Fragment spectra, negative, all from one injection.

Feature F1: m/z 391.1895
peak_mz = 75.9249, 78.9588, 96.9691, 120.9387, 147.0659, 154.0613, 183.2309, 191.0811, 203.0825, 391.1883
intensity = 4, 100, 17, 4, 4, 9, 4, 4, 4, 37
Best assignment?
Tentative composition C18H32O7P-. Confidence 0.65. RT = 0.8 min Collision energy 30.

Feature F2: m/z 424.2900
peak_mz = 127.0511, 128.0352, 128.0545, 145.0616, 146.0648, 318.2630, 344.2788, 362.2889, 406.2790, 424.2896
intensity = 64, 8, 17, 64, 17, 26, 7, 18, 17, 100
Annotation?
Losses from the precursor: H2O to 406.2790. Likely formula C23H40N2O5 ([M-H]-, ion C23H39N2O5-). Class: Carboxylic acids and derivatives. The selected precursor is its M+1 isotope peak. Confidence 0.92. RT = 0.9 min Collision energy 30.

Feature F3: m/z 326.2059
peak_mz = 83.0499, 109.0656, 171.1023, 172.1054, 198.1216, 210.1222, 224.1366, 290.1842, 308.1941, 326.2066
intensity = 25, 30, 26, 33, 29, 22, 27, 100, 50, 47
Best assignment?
Losses from the precursor: H2O to 308.1941, 2 H2O to 290.1842. Composition C18H29O5-; not identified further. The selected precursor is its M+1 isotope peak. RT = 0.9 min Collision energy 30.

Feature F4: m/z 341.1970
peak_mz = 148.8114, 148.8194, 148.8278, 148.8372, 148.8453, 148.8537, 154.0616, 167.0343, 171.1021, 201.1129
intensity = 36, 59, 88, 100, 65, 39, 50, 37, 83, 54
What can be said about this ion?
Likely formula C18H30O6 ([M-H]-, ion C18H29O6-). RT = 0.8 min Collision energy 30.

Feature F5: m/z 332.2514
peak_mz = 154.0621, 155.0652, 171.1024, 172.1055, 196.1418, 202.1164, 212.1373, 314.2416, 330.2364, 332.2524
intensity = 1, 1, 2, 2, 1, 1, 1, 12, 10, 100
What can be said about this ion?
Losses from the precursor: H2O to 314.2416. Composition C18H35O5-; not identified further. The selected precursor is its M+1 isotope peak. RT = 0.9 min Collision energy 30.

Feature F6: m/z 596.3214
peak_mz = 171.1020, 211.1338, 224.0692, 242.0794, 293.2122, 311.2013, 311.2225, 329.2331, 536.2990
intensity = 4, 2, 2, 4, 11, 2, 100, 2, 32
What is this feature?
Losses from the precursor: C2H4O2 to 536.2990. Tentatively the lipid LPC 18:2;O2 (C26H50NO9P, [M+HCOO]-). Confidence 0.76. RT = 0.8 min Collision energy 30.

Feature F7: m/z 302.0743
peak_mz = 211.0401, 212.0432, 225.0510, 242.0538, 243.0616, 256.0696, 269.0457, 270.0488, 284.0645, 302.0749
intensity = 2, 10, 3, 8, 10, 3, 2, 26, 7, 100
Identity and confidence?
Losses from the precursor: H2O to 284.0645, CH4O to 270.0488, C2H4O2 to 242.0538. Tentative composition C16H13O6-. The selected precursor is its M+1 isotope peak. RT = 0.8 min Collision energy 30.

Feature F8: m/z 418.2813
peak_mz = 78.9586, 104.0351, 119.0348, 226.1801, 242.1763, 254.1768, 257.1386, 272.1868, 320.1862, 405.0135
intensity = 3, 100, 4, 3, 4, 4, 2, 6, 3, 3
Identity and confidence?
Likely formula C20H39NO5 ([M+HCOO]-, ion C21H40NO7-). Confidence 0.86. The spectrum may be mixed. RT = 0.8 min Collision energy 30.

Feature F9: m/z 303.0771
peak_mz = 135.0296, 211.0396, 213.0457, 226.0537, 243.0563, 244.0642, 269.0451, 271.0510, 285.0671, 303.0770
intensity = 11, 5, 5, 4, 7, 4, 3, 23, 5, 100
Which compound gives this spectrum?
Losses from the precursor: CH4O to 271.0510. Tentative formulas, best first: C10H15N4O5S- 0.47. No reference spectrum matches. The spectrum may be mixed. RT = 0.8 min Collision energy 30.

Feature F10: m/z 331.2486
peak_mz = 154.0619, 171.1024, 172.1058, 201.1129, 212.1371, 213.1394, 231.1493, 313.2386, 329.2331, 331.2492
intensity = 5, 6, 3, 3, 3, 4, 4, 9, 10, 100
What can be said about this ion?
Losses from the precursor: H2O to 313.2386. Composition C18H35O5-; not identified further. RT = 0.8 min Collision energy 30.

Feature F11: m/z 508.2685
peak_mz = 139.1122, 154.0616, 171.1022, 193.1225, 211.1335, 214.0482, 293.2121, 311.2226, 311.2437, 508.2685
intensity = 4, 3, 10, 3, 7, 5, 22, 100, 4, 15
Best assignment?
Tentatively the lipid LPE 18:2;O2 (C23H44NO9P, [M-H]-). Confidence 0.65. RT = 0.8 min Collision energy 30.

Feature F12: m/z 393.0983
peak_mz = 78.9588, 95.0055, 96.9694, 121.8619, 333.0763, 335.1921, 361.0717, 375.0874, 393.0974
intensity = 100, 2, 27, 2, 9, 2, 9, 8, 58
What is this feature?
Tentative formulas, best first: C14H23N2O7P2- 0.14. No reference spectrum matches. The spectrum may be mixed. RT = 0.9 min Collision energy 30.

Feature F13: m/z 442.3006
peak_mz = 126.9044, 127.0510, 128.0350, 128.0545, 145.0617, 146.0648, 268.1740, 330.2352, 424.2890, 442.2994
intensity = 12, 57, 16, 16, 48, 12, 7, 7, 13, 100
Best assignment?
Losses from the precursor: H2O to 424.2890. Likely formula C23H42N2O6 ([M-H]-, ion C23H41N2O6-). Class: Carboxylic acids and derivatives. The selected precursor is its M+1 isotope peak. Confidence 0.93. RT = 0.9 min Collision energy 30.

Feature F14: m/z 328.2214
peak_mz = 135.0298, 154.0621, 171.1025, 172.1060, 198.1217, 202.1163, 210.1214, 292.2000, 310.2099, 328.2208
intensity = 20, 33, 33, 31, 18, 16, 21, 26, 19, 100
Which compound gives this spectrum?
Losses from the precursor: H2O to 310.2099, 2 H2O to 292.2000. Composition C18H31O5-; not identified further. The selected precursor is its M+1 isotope peak. RT = 0.8 min Collision energy 30.

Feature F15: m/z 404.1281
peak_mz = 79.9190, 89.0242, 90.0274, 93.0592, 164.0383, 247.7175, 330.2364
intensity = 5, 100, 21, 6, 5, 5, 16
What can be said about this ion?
Composition C17H23O11-; not identified further. The selected precursor is its M+1 isotope peak. Confidence 0.91. RT = 0.8 min Collision energy 30.

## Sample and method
Species: Helicoverpa armigera
Mass spectrometer: Thermo Fusion Tribrid Orbitrap
This injection: medium: artificial diet; method: negative mode; time: early response (0.5-6 h); material: whole larvae; treatment: artificial diet (control); chromatography: Reversed phase; ACQUITY UPLC HSS T3 (100 x 2.1mm,1.8um)
Project: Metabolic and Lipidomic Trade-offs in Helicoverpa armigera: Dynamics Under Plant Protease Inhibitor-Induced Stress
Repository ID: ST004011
